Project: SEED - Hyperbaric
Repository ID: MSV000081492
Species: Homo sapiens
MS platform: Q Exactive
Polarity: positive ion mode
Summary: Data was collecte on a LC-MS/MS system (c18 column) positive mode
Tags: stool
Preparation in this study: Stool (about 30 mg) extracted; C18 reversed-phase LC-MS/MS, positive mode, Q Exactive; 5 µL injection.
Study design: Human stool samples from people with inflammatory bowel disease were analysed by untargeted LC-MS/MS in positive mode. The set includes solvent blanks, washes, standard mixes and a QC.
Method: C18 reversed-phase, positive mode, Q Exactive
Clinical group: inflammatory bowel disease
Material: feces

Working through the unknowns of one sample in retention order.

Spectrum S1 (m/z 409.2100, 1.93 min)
70.0654 243 C4H8N+
72.0810 239 C4H10N+
84.0445 150 C4H6NO+
84.0809 275 C5H10N+
86.0965 999 C5H12N+
129.1022 314 C6H13N2O+
136.0757 449 C8H10NO+
200.1394 467 C9H18N3O2+
201.1237 189 C9H17N2O3+
265.1185 125 C13H17N2O4+
-> Tentatively Asn-Ile-Tyr, CCC(C)C(NC(=O)C(N)CC(N)=O)C(=O)NC(Cc1ccc(O)cc1)C(=O)O or a related isomer (C19H28N4O6, [M+H]+). Likely class: Polypeptides.
Chance of each structure for C19H28N4O6 [M+H]+: Asn-Ile-Tyr, CCC(C)C(NC(=O)C(N)CC(N)=O)C(=O)NC(Cc1ccc(O)cc1)C(=O)O 0.17 | Asn-Leu-Tyr, CC(C)CC(NC(=O)C(N)CC(N)=O)C(=O)NC(Cc1ccc(O)cc1)C(=O)O 0.04 | Ile-Asn-Tyr, CCC(C)C(N)C(=O)NC(CC(N)=O)C(=O)NC(Cc1ccc(O)cc1)C(=O)O 0.04 | something else 0.75

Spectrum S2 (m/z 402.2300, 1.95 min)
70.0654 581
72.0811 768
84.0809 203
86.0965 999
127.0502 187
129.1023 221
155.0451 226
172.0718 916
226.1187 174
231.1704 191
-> By mass alone: 172.0718 C6H10N3O3+, 155.0451 C6H7N2O3+, 129.1023 C6H13N2O+, 127.0502 C5H7N2O2+, 86.0965 C5H12N+, 84.0809 C5H10N+, 72.0811 C4H10N+, 70.0654 C4H8N+. Often a marker: 86.0965 (leucine or isoleucine immonium), 84.0809 (lysine or pipecolate immonium), 70.0654 (proline immonium); isomers are possible. No formula scored well. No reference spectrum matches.

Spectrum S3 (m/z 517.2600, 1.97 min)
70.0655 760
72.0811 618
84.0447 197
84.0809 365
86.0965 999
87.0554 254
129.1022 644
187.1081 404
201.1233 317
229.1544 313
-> By mass alone: 129.1022 C6H13N2O+, 87.0554 C3H7N2O+, 86.0965 C5H12N+, 84.0809 C5H10N+, 84.0447 C4H6NO+, 72.0811 C4H10N+, 70.0655 C4H8N+. Often a marker: 86.0965 (leucine or isoleucine immonium), 84.0809 (lysine or pipecolate immonium), 84.0447 (glutamate or glutamine fragment); isomers are possible. No formula scored well. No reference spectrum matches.

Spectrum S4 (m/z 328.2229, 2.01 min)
70.0654 268 C4H8N+
72.0810 396 C4H10N+
86.0965 496 C5H12N+
116.0706 870 C5H10NO2+
120.0808 999 C8H10N+
136.0758 77 C8H10NO+
170.1176 216 C9H16NO2+
182.0813 73 C9H12NO3+
185.1649 410 C10H21N2O+
213.1598 141 C11H21N2O2+
-> Tentatively Leu-Val-Pro, CC(C)CC(N)C(=O)NC(C(=O)N1CCCC1C(=O)O)C(C)C or a related isomer (C16H29N3O4, [M+H]+). Likely class: Carboxylic acids and derivatives.
Chance of each structure for C16H29N3O4 [M+H]+: Val-Ile-Pro, CCC(C)C(NC(=O)C(N)C(C)C)C(=O)N1CCCC1C(=O)O 0.15 | Val-Leu-Pro, CC(C)CC(NC(=O)C(N)C(C)C)C(=O)N1CCCC1C(=O)O 0.14 | Leu-Val-Pro, CC(C)CC(N)C(=O)NC(C(=O)N1CCCC1C(=O)O)C(C)C 0.08 | Ile-Val-Pro, CCC(C)C(N)C(=O)NC(C(=O)N1CCCC1C(=O)O)C(C)C 0.05 | something else 0.58

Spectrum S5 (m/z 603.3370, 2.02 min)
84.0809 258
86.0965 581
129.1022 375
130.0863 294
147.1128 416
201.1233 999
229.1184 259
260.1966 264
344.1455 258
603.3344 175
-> By mass alone: 147.1128 C6H15N2O2+, 130.0863 C6H12NO2+, 129.1022 C6H13N2O+, 86.0965 C5H12N+, 84.0809 C5H10N+. Often a marker: 86.0965 (leucine or isoleucine immonium), 84.0809 (lysine or pipecolate immonium); isomers are possible. No formula scored well. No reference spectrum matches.

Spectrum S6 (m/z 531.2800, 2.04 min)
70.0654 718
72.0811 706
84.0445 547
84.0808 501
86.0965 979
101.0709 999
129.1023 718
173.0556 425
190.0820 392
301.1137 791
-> By mass alone: 173.0556 C6H9N2O4+, 129.1023 C6H13N2O+, 101.0709 C4H9N2O+, 86.0965 C5H12N+, 84.0808 C5H10N+, 84.0445 C4H6NO+, 72.0811 C4H10N+, 70.0654 C4H8N+. Often a marker: 86.0965 (leucine or isoleucine immonium), 84.0808 (lysine or pipecolate immonium), 84.0445 (glutamate or glutamine fragment); isomers are possible. No formula scored well. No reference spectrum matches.

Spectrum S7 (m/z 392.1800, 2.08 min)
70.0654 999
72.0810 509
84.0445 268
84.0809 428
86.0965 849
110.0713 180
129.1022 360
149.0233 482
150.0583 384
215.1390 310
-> By mass alone: 129.1022 C6H13N2O+, 110.0713 C5H8N3+, 86.0965 C5H12N+, 84.0809 C5H10N+, 84.0445 C4H6NO+, 72.0810 C4H10N+, 70.0654 C4H8N+. Often a marker: 110.0713 (histidine immonium), 86.0965 (leucine or isoleucine immonium), 84.0809 (lysine or pipecolate immonium); isomers are possible. No formula scored well. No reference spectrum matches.

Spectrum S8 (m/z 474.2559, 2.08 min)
70.0654 294 C4H8N+
72.0811 368 C4H10N+
84.0446 160 C4H6NO+
84.0809 491 C5H10N+
86.0965 898 C5H12N+
129.1022 999 C6H13N2O+
201.1232 394 C9H17N2O3+
229.1184 168 C10H17N2O4+
244.0929 229 C9H14N3O5+
286.1397 139 C12H20N3O5+
-> Best ion formula, uncertain: C20H36N5O8+.

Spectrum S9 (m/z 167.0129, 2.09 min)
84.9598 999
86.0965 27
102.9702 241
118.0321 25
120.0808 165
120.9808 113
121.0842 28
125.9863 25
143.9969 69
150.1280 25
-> Likely calcium adduct ion: CaC5H7N2O2+.

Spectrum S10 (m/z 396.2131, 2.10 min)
70.0654 56 C4H8N+
74.0603 88 C3H8NO+
86.0965 277 C5H12N+
101.0710 152 C4H9N2O+
136.0757 59 C8H10NO+
143.1180 72 C7H15N2O+
182.0812 70 C9H12NO3+
187.1441 999 C9H19N2O2+
188.1476 54
215.1392 212 C10H19N2O3+
-> Likely formula C19H29N3O6 ([M+H]+, ion C19H30N3O6+). Likely class: Polypeptides.
Chance of each structure for C19H29N3O6 [M+H]+: Thr-Leu-Tyr, CC(C)CC(NC(=O)C(N)C(C)O)C(=O)NC(Cc1ccc(O)cc1)C(=O)O 0.27 | Thr-Ile-Tyr, CCC(C)C(NC(=O)C(N)C(C)O)C(=O)NC(Cc1ccc(O)cc1)C(=O)O 0.11 | something else 0.62

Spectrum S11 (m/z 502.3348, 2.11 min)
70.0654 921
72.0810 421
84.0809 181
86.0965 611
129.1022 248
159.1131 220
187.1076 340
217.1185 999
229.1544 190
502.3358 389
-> By mass alone: 159.1131 C7H15N2O2+, 129.1022 C6H13N2O+, 86.0965 C5H12N+, 84.0809 C5H10N+, 72.0810 C4H10N+, 70.0654 C4H8N+. Often a marker: 86.0965 (leucine or isoleucine immonium), 84.0809 (lysine or pipecolate immonium), 70.0654 (proline immonium); isomers are possible. No formula scored well. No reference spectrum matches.

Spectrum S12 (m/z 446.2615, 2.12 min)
70.0654 180 C4H8N+
72.0811 999 C4H10N+
84.0809 191 C5H10N+
86.0965 486 C5H12N+
129.1022 157 C6H13N2O+
188.1030 216 C7H14N3O3+
198.0874 320 C8H12N3O3+
216.0982 350 C8H14N3O4+
231.1702 182 C11H23N2O3+
297.1550 167 C13H21N4O4+
-> Best ion formula, uncertain: C19H36N5O7+.

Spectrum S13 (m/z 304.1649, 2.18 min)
72.0810 184 C4H10N+
86.0965 55 C5H12N+
116.0706 87 C5H10NO2+
130.0651 184 C9H8N+
132.0808 309 C9H10N+
144.0808 424 C10H10N+
159.0918 999 C10H11N2+
170.0601 233 C11H8NO+
259.1437 59 C15H19N2O2+ (CH3NO lost)
287.1386 484 C16H19N2O3+ (NH3 lost)
-> Tentatively tryptophylvaline, CC(C)C(NC(=O)C(N)Cc1c[nH]c2ccccc12)C(=O)O or a related isomer (C16H21N3O3, [M+H]+). Likely class: Carboxylic acids and derivatives.
Chance of each structure for C16H21N3O3 [M+H]+: tryptophylvaline, CC(C)C(NC(=O)C(N)Cc1c[nH]c2ccccc12)C(=O)O 0.70 | something else 0.30

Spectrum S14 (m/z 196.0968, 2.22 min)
84.0809 287 C5H10N+
86.0965 745
89.0597 384 C4H9O2+
107.0855 480 C8H11+ (C2H3NO3 lost)
136.0756 323 C8H10NO+ (C2H4O2 lost)
150.0914 507 C9H12NO+ (CH2O2 lost)
151.0753 225 C9H11O2+ (CH3NO lost)
165.1022 293
178.0863 300 C10H12NO2+ (H2O lost)
196.0968 999 precursor
-> Likely formula C10H13NO3 ([M+H]+, ion C10H14NO3+).
Chance of each structure: CC12C(=O)NC(=O)C1(C)C1CCC2O1 as [M+H]+ 0.38 | CC1C=CC(CO)C2C(=O)NC(=O)C12 as [M+H]+ 0.05 | 2-formamido-4-methylideneocta-5,7-dienoic acid, C=CC=CC(=C)CC(NC=O)C(=O)O as [M+H]+ 0.03 | kainic acid, C=C(C)C1CNC(C(=O)O)C1CC(=O)O as [M+H-H2O]+ 0.03 | something else 0.51

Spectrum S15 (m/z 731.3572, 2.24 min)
72.0811 439 C4H10N+
86.0965 750 C5H12N+
102.0550 671 C4H8NO2+
115.0502 919 C4H7N2O2+
183.1130 557 C9H15N2O2+
187.0714 557 C7H11N2O4+
201.0870 583 C8H13N2O4+
201.1234 571 C9H17N2O3+
244.0926 999 C9H14N3O5+
315.1280 515 C11H23O10+
-> Likely formula C30H50N8O13 ([M+H]+, ion C30H51N8O13+). Likely class: Polypeptides.

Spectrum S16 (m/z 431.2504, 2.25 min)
70.0654 373 C4H8N+
72.0810 999 C4H10N+
84.0445 159 C4H6NO+
84.0809 329 C5H10N+
86.0965 815 C5H12N+
129.1023 331 C6H13N2O+
173.0920 140 C7H13N2O3+
187.1076 240 C8H15N2O3+
201.0870 217 C8H13N2O4+
215.1029 171 C9H15N2O4+
-> Tentatively CCC(C)C(N)C(=O)NC(C)C(=O)NC(C(=O)NC(CCC(=O)O)C(=O)O)C(C)C or a related isomer (C19H34N4O7, [M+H]+).

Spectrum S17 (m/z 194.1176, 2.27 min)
58.0656 156 C3H8N+
70.0654 24 C4H8N+
72.0809 24 C4H10N+
84.0808 56 C5H10N+
86.0965 60 C5H12N+
89.0597 47
107.0490 30 C7H7O+ (C4H9NO lost)
135.0440 525 C8H7O2+ (C3H9N lost)
136.0473 18
194.1176 999 precursor
-> [M]+ of C11H16NO2; best candidate, uncertain: (4-carboxyphenyl)methyl-trimethylazanium, C[N+](C)(C)Cc1ccc(C(=O)O)cc1.
Chance of each structure for C11H16NO2 [M]+: (4-carboxyphenyl)methyl-trimethylazanium, C[N+](C)(C)Cc1ccc(C(=O)O)cc1 0.55 | (3-carboxyphenyl)methyl-trimethylazanium, C[N+](C)(C)Cc1cccc(C(=O)O)c1 0.06 | something else 0.39

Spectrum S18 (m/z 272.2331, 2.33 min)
70.0654 72 C4H8N+
72.0810 150 C4H10N+
84.0809 111 C5H10N+
86.0965 559 C5H12N+
120.0808 132 C8H10N+
129.1021 113 C6H13N2O+
136.0758 46 C8H10NO+
142.1227 250 C8H16NO+
159.1492 999 C8H19N2O+
272.2328 413 precursor
-> Likely formula C14H29N3O2 ([M+H]+, ion C14H30N3O2+). Likely class: Carboxylic acids and derivatives.

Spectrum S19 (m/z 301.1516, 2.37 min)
70.0654 305 C4H8N+
72.0810 475 C4H10N+
84.0445 96 C4H6NO+
84.0808 434 C5H10N+
86.0965 901 C5H12N+
129.1022 398 C6H13N2O+
143.1178 99 C7H15N2O+
177.1054 144
188.0682 636 C9H11NNaO2+
301.1515 999 precursor
-> Likely formula C15H22N2O3 ([M+Na]+, ion C15H22N2NaO3+). Likely class: Carboxylic acids and derivatives.
Chance of each structure for C15H22N2O3 [M+Na]+: H-Leu-Phe-OH, CC(C)CC(N)C(=O)NC(Cc1ccccc1)C(=O)O 0.06 | H-Ile-Phe, CCC(C)C(N)C(=O)NC(Cc1ccccc1)C(=O)O 0.05 | Phenylalanylisoleucine, CCC(C)C(NC(=O)C(N)Cc1ccccc1)C(=O)O 0.05 | H-Phe-Leu-OH, CC(C)CC(NC(=O)C(N)Cc1ccccc1)C(=O)O 0.03 | something else 0.81

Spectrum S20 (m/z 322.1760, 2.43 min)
70.0654 51 C4H8N+
72.0810 331 C4H10N+
84.0809 51 C5H10N+
86.0965 107 C5H12N+
120.0808 355 C8H10N+
124.0757 127 C7H10NO+
129.1022 999 C6H13N2O+
130.1059 36
157.0972 186 C7H13N2O2+
166.0863 345 C9H12NO2+
-> Tentatively Val-Gly-Phe, CC(C)C(N)C(=O)NCC(=O)NC(Cc1ccccc1)C(=O)O or a related isomer (C16H23N3O4, [M+H]+). Likely class: Polypeptides.
Chance of each structure for C16H23N3O4 [M+H]+: Val-Gly-Phe, CC(C)C(N)C(=O)NCC(=O)NC(Cc1ccccc1)C(=O)O 0.68 | something else 0.32

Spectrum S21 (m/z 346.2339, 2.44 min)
70.0654 84 C4H8N+
72.0811 56 C4H10N+
74.0603 175 C3H8NO+
84.0809 78 C5H10N+
86.0965 323 C5H12N+
101.0710 141 C4H9N2O+
129.1022 55 C6H13N2O+
142.1227 62 C8H16NO+
187.1441 999 C9H19N2O2+
215.1393 199 C10H19N2O3+
-> Tentatively Thr-Leu-Ile, CCC(C)C(NC(=O)C(CC(C)C)NC(=O)C(N)C(C)O)C(=O)O or a related isomer (C16H31N3O5, [M+H]+). Likely class: Polypeptides.
Chance of each structure for C16H31N3O5 [M+H]+: Thr-Ile-Ile, CCC(C)C(NC(=O)C(NC(=O)C(N)C(C)O)C(C)CC)C(=O)O 0.13 | Thr-Ile-Leu, CCC(C)C(NC(=O)C(N)C(C)O)C(=O)NC(CC(C)C)C(=O)O 0.07 | Thr-Leu-Ile, CCC(C)C(NC(=O)C(CC(C)C)NC(=O)C(N)C(C)O)C(=O)O 0.05 | something else 0.75

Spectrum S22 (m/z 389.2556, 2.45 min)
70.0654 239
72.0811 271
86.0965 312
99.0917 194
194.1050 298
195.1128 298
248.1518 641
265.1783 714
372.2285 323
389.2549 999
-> Losses from the precursor: NH3 to 372.2285. Ranked ion formulas (unconfirmed): C21H33N4O3+ 0.60. If right, neutral C21H32N4O3, [M+H]+. If C21H33N4O3+: assigned ions: 372.2285 C21H30N3O3+, 195.1128 C10H15N2O2+, 99.0917 C5H11N2+, 86.0965 C5H12N+, 72.0811 C4H10N+, 70.0654 C4H8N+. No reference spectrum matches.

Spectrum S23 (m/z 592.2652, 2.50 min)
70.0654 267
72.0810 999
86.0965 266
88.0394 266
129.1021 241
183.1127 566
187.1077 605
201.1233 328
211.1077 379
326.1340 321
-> By mass alone: 129.1021 C6H13N2O+, 88.0394 C3H6NO2+, 86.0965 C5H12N+, 72.0810 C4H10N+, 70.0654 C4H8N+. Often a marker: 86.0965 (leucine or isoleucine immonium), 70.0654 (proline immonium); isomers are possible. Ranked ion formulas (unconfirmed): C32H38N3O8+ 0.14. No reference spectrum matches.

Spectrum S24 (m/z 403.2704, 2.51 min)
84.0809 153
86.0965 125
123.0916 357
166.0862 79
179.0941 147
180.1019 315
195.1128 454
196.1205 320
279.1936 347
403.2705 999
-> Ranked ion formulas (unconfirmed): C22H35N4O3+ 0.89. If right, neutral C22H34N4O3, [M+H]+. If C22H35N4O3+: main product ions: 195.1128 C10H15N2O2+, 180.1019 C10H14NO2+, 166.0862 C9H12NO2+, 123.0916 C7H11N2+, 86.0965 C5H12N+, 84.0809 C5H10N+. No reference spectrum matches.

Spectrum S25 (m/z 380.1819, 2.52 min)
70.0654 106 C4H8N+
72.0810 313 C4H10N+
86.0965 300 C5H12N+
120.0808 227 C8H10N+
127.0866 100 C6H11N2O+
129.1022 116 C6H13N2O+
142.0863 102 C7H12NO2+
166.0863 188 C9H12NO2+
187.1077 999 C8H15N2O3+
215.1029 154 C9H15N2O4+
-> Tentatively Asp-Val-Phe, CC(C)C(NC(=O)C(N)CC(=O)O)C(=O)NC(Cc1ccccc1)C(=O)O or a related isomer (C18H25N3O6, [M+H]+). Likely class: Polypeptides.
Chance of each structure for C18H25N3O6 [M+H]+: Asp-Val-Phe, CC(C)C(NC(=O)C(N)CC(=O)O)C(=O)NC(Cc1ccccc1)C(=O)O 0.67 | something else 0.33

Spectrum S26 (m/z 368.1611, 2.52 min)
70.0654 121 C4H8N+
72.0810 107 C4H10N+
84.0809 121 C5H10N+
86.0965 183 C5H12N+
120.0807 93 C8H10N+
129.1022 105 C6H13N2O+
136.0757 999 C8H10NO+
159.0917 172 C10H11N2+
188.0706 433 C11H10NO2+
205.0972 220 C11H13N2O2+
-> Likely YW dipeptide, NC(Cc1ccc(O)cc1)C(=O)NC(Cc1c[nH]c2ccccc12)C(=O)O or a close isomer (C20H21N3O4, [M+H]+). Likely class: Carboxylic acids and derivatives.
Chance of each structure for C20H21N3O4 [M+H]+: YW dipeptide, NC(Cc1ccc(O)cc1)C(=O)NC(Cc1c[nH]c2ccccc12)C(=O)O 0.71 | something else 0.29

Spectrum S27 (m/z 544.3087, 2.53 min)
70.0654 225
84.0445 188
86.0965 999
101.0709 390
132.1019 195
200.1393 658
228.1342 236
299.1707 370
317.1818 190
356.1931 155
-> By mass alone: 132.1019 C6H14NO2+, 101.0709 C4H9N2O+, 86.0965 C5H12N+, 84.0445 C4H6NO+, 70.0654 C4H8N+. Often a marker: 86.0965 (leucine or isoleucine immonium), 84.0445 (glutamate or glutamine fragment), 70.0654 (proline immonium); isomers are possible. No formula scored well. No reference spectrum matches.

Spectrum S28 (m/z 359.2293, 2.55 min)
70.0654 79 C4H8N+
86.0965 999 C5H12N+
132.1019 107 C6H14NO2+
141.1021 149 C7H13N2O+
155.1178 206 C8H15N2O+
183.1128 250 C9H15N2O2+
200.1393 851 C9H18N3O2+
201.1234 543 C9H17N2O3+
228.1343 175 C10H18N3O3+
229.1181 75 C10H17N2O4+
-> Tentatively Asn-Leu-Ile, CCC(C)C(NC(=O)C(CC(C)C)NC(=O)C(N)CC(N)=O)C(=O)O or a related isomer (C16H30N4O5, [M+H]+). Likely class: Polypeptides.

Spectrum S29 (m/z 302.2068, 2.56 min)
69.0702 34
70.0655 36
72.0811 40
75.0555 127 C2H7N2O+
84.0809 42 C5H10N+
86.0965 791 C5H12N+
132.1019 130 C6H14NO2+
143.1180 999 C7H15N2O+
144.1217 39
171.1129 180 C8H15N2O2+
-> Tentatively Gly-Leu-Ile, CCC(C)C(NC(=O)C(CC(C)C)NC(=O)CN)C(=O)O or a related isomer (C14H27N3O4, [M+H]+).
Chance of each structure for C14H27N3O4 [M+H]+: Gly-Ile-Ile, CCC(C)C(NC(=O)C(NC(=O)CN)C(C)CC)C(=O)O 0.17 | Gly-Leu-Ile, CCC(C)C(NC(=O)C(CC(C)C)NC(=O)CN)C(=O)O 0.05 | Gly-Ile-Leu, CCC(C)C(NC(=O)CN)C(=O)NC(CC(C)C)C(=O)O 0.04 | something else 0.74

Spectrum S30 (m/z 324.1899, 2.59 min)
70.0654 72 C4H8N+
72.0810 82 C4H10N+
84.0809 157 C5H10N+
86.0965 135 C5H12N+
120.0808 75 C8H10N+
154.0839 76 C6H13NNaO2+
163.0866 134 C9H11N2O+
181.0971 999 C9H13N2O2+
211.1053 570 C8H16N2NaO3+
324.1893 711 precursor
-> Best ion formula, uncertain: C14H27N3NaO4+.
